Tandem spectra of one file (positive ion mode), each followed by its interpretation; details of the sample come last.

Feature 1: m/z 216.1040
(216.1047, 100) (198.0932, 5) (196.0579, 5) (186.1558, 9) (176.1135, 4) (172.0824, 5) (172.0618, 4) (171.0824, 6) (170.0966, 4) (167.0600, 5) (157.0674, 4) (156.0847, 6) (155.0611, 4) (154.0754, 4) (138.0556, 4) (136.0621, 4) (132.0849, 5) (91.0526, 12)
Best ion formula, uncertain: C13H14NO2+. A better scan would help confirm this. Retention time: 3.5 min.

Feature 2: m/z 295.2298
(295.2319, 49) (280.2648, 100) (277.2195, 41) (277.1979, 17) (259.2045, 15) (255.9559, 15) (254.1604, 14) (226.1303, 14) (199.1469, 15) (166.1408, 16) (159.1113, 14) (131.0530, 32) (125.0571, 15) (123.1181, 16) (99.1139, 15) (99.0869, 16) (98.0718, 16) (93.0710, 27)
Best ion formula, uncertain: C18H31O3+. A better scan would help confirm this. Much of the strong signal is not assigned to this ion. Retention time: 6.4 min.

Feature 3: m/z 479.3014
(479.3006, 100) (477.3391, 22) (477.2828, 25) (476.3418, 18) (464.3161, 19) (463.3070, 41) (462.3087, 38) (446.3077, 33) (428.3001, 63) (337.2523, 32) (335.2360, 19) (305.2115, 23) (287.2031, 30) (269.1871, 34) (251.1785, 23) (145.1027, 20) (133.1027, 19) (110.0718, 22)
Best ion formula, uncertain: C27H43O7+. This ion alone may not settle the call. Retention time: 5.4 min.

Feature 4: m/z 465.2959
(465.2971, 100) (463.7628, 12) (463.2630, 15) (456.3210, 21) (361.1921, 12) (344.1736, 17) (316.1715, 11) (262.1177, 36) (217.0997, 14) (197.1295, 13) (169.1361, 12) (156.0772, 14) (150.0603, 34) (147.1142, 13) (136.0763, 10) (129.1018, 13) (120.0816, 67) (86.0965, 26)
Fragments with one fitting formula: 120.0816 C8H10N+, 86.0965 C5H12N+. Commonly read as 120.0816 (phenylalanine immonium), 86.0965 (leucine or isoleucine immonium), though other structures fit. Formula: undetermined. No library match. Retention time: 3.6 min.

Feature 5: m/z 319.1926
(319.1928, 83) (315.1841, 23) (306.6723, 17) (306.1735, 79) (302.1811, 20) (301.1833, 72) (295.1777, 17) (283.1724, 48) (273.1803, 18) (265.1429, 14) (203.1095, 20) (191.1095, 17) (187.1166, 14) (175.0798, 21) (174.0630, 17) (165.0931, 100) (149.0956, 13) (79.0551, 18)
Best ion formula, uncertain: C19H27O4+. Retention time: 5.6 min.

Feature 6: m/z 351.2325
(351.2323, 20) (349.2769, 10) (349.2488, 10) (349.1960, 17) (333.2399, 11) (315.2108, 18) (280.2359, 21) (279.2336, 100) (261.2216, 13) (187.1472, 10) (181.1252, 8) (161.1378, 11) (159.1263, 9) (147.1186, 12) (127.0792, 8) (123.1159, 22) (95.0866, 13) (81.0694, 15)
Precursor loses 2 H2O to 315.2108. Fragments with one fitting formula: 95.0866 C7H11+. Formula: undetermined. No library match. Retention time: 6.1 min.

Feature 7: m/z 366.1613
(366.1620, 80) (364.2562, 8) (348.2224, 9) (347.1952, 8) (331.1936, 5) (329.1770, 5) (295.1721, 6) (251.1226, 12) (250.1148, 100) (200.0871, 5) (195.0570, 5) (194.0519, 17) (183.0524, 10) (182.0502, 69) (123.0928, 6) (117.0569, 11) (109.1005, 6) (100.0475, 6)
C16H24N5O3S+; most likely C16H23N5O3S as [M+H]+. No structure assigned. Likely class: Purine nucleosides. A better scan would help confirm this. Confidence 0.88. Retention time: 4.9 min.
Peak formulas, by exact mass: 109.1005: C8H13+ | 123.0928: C7H11N2+ | 182.0502: C6H8N5S+ loss of C10H16O3 | 200.0871: C8H14N3OS+ loss of C8H10N2O2 | 251.1226: C13H19N2OS+ loss of C3H5N3O2 | 366.1620: precursor
Ranked candidates for C16H23N5O3S [M+H]+: CSc1nc(NCC=C(C)C)c2ncn(C3CC(O)C(CO)O3)c2n1 (in silico), p=15% | other, p=85%

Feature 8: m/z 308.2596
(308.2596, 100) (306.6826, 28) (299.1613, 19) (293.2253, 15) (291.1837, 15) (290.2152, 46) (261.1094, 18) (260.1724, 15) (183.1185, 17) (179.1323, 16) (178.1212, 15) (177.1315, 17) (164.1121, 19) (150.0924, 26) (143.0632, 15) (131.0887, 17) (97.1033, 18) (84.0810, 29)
Best ion formula, uncertain: C19H34NO2+. Retention time: 4.1 min.

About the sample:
Organism: Mus musculus
MS platform: maXis
Preparation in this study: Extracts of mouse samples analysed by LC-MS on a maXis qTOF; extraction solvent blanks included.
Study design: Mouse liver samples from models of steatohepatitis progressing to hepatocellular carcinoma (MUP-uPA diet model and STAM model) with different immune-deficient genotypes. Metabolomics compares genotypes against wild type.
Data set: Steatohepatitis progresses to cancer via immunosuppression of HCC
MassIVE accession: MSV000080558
